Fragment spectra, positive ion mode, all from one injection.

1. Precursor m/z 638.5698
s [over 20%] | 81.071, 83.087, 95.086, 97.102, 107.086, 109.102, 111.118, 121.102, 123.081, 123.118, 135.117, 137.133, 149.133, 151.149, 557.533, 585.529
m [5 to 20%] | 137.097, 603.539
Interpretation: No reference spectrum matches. No confident formula. Small ions: 123.118 C9H15+, 109.102 C8H13+, 95.086 C7H11+. Observed at 8.7 min.

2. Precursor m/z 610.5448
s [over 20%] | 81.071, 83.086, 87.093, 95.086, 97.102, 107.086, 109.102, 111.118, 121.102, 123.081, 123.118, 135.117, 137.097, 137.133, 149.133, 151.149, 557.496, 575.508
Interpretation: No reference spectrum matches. Formula candidates: C37H72NO5+ (score 0.22, explains 88%). Precursor loses H2O + NH3 to 575.508. Small ions: 123.118 C9H15+, 109.102 C8H13+, 95.086 C7H11+. Observed at 8.6 min.

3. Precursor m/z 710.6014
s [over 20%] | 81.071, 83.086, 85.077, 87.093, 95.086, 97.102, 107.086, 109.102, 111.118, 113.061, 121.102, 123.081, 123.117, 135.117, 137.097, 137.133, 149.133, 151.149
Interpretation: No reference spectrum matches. No confident formula. Small ions: 123.117 C9H15+, 109.102 C8H13+, 95.086 C7H11+. Observed at 8.7 min.

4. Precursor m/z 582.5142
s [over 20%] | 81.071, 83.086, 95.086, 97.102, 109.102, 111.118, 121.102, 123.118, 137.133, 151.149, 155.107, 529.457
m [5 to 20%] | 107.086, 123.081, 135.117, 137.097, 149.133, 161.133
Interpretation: Tentative composition C35H68NO5+. This scan alone may not settle the call. Observed at 8.6 min.

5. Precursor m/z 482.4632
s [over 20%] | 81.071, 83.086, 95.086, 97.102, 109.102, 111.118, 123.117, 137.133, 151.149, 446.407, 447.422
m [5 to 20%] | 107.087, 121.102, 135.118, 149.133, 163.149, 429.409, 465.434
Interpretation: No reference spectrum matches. No confident formula. Small ions: 123.117 C9H15+, 109.102 C8H13+, 95.086 C7H11+. Observed at 8.7 min.

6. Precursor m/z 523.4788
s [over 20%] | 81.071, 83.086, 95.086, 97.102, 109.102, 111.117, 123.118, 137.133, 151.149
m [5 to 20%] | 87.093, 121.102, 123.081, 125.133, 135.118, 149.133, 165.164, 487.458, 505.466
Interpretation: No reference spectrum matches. No confident formula. Precursor loses 2 H2O to 487.458. Small ions: 123.118 C9H15+, 109.102 C8H13+, 95.086 C7H11+. Observed at 8.6 min.

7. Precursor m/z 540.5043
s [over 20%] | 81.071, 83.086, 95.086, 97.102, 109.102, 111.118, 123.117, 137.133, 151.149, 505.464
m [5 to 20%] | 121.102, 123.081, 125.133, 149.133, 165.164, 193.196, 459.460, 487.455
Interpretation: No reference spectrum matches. No confident formula. Small ions: 123.117 C9H15+, 109.102 C8H13+, 95.086 C7H11+. Observed at 8.6 min.

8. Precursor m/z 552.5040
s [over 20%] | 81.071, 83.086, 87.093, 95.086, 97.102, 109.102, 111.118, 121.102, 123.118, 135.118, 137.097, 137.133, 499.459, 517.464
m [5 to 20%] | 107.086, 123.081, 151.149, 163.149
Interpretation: Fragment formulas: 517.464 C34H61O3+, 137.097 C9H13O+, 123.118 C9H15+, 109.102 C8H13+, 97.102 C7H13+, 95.086 C7H11+. Tentative composition C34H66NO4+. Observed at 8.6 min.

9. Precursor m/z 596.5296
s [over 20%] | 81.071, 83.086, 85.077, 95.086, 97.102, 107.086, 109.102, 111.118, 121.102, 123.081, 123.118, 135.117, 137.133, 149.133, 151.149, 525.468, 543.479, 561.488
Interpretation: Likely formula C36H66O5 ([M+NH4]+, ion C36H70NO5+). This scan alone may not settle the call. Observed at 8.6 min.

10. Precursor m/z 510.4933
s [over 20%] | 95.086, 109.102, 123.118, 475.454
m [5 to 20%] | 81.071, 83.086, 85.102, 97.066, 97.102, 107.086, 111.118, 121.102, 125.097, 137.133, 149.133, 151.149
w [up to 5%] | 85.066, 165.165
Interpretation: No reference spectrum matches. No confident formula. Small ions: 123.118 C9H15+, 109.102 C8H13+, 95.086 C7H11+. Observed at 8.7 min.

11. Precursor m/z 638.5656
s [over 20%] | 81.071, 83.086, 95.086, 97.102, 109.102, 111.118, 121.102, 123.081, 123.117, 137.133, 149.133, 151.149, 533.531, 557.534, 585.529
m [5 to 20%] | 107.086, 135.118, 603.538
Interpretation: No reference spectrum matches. Formula candidates: C39H77NO3P+ (score 0.10, explains 93%). Small ions: 123.117 C9H15+, 109.102 C8H13+, 95.086 C7H11+. Observed at 8.6 min.

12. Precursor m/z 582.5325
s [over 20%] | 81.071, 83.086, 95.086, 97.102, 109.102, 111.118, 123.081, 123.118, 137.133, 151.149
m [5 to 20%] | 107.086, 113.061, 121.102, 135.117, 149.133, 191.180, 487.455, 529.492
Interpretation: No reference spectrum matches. No confident formula. Small ions: 123.118 C9H15+, 109.102 C8H13+, 95.086 C7H11+. Observed at 8.8 min.

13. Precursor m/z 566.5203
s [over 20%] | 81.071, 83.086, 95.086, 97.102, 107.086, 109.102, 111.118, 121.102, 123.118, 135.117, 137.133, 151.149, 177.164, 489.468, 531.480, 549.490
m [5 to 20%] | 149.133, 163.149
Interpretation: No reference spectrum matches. No confident formula. Small ions: 123.118 C9H15+, 109.102 C8H13+, 95.086 C7H11+. Observed at 8.6 min.

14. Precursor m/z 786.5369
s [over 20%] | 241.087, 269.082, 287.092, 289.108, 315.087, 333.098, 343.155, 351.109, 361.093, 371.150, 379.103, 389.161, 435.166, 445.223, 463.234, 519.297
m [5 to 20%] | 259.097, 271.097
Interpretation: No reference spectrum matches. No confident formula. Observed at 8.6 min.

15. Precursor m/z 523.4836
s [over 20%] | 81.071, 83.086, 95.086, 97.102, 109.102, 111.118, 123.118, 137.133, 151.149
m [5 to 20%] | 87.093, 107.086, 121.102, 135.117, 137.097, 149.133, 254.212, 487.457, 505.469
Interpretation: Tentative composition C32H63N2O3+. Another ion of the same compound would help confirm this. Observed at 8.6 min.

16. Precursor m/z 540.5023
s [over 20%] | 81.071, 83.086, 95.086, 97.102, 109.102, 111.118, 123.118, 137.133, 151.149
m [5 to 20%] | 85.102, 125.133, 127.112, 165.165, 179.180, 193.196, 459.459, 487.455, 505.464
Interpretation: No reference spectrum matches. Formula candidates: C33H66NO4+ (score 0.71, explains 100%). Assuming C33H66NO4+: fragment formulas: 151.149 C11H19+, 123.118 C9H15+, 109.102 C8H13+. Observed at 8.7 min.

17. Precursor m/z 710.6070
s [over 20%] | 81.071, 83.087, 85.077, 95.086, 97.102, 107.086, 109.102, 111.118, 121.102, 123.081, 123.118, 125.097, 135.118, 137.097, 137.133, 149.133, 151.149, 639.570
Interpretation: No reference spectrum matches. Formula candidates: C41H80N3O6+ (score 0.13, explains 96%). Small ions: 123.081 C8H11O+, 109.102 C8H13+, 95.086 C7H11+. Observed at 8.7 min.

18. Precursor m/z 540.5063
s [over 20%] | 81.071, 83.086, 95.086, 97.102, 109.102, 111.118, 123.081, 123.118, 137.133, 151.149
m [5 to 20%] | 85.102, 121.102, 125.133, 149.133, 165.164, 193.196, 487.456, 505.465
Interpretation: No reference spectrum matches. No confident formula. Small ions: 151.149 C11H19+, 109.102 C8H13+, 95.086 C7H11+. Observed at 8.6 min.

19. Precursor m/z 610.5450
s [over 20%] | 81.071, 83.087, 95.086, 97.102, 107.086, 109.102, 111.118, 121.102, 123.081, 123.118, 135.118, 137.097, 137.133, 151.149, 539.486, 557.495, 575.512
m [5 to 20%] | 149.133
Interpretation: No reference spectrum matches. Formula candidates: C37H72NO5+ (score 0.53, explains 91%). The first would be C37H68O5 as [M+NH4]+. Assuming C37H72NO5+: fragment formulas: 557.495 C37H65O3+, 123.118 C9H15+, 123.081 C8H11O+, 109.102 C8H13+, 97.102 C7H13+, 95.086 C7H11+. Observed at 8.7 min.

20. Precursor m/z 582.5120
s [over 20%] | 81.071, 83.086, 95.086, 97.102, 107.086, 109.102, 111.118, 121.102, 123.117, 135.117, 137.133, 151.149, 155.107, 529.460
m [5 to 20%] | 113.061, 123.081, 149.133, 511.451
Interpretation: Tentative composition C35H68NO5+. This scan alone may not settle the call. Observed at 8.6 min.

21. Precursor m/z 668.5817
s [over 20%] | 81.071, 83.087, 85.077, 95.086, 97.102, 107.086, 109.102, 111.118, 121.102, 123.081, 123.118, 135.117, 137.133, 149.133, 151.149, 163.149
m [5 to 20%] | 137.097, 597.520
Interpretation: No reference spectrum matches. No confident formula. Small ions: 123.118 C9H15+, 109.102 C8H13+, 95.086 C7H11+. Observed at 8.7 min.

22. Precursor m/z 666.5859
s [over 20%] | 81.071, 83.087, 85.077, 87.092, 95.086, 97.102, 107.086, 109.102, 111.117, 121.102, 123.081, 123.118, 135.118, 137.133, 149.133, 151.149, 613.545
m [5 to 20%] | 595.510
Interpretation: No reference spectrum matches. Formula candidates: C44H76NO3+ (score 0.47, explains 91%). Small ions: 123.118 C9H15+, 109.102 C8H13+, 95.086 C7H11+. Observed at 8.7 min.

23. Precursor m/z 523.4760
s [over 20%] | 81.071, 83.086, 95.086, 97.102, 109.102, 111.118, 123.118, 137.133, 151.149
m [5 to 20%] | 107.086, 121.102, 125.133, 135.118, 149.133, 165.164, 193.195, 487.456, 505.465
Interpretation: Tentative composition C33H63O4+. Observed at 8.7 min.

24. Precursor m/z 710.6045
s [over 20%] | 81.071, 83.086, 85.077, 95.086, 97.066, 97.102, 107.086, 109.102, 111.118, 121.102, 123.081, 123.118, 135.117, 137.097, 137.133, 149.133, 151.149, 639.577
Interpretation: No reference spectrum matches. No confident formula. Small ions: 123.118 C9H15+, 109.102 C8H13+, 95.086 C7H11+. Observed at 8.7 min.

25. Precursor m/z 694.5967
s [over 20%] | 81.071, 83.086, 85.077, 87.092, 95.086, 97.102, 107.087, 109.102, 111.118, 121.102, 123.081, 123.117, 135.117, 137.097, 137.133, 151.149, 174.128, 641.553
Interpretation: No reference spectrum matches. No confident formula. Small ions: 174.128 C12H16N+, 109.102 C8H13+, 95.086 C7H11+. Observed at 8.8 min.

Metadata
Listed for the study as a whole: Epicoccum, Bacillus
Acquired on: Q Exactive
Preparation in this study: Crude extracts of 1 L cultures grown for 1 week; analysed on a Q Exactive mass spectrometer.
Time: 1 week
Material: crude extract of culture
Project: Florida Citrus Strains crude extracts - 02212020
Keywords: citrus
Repository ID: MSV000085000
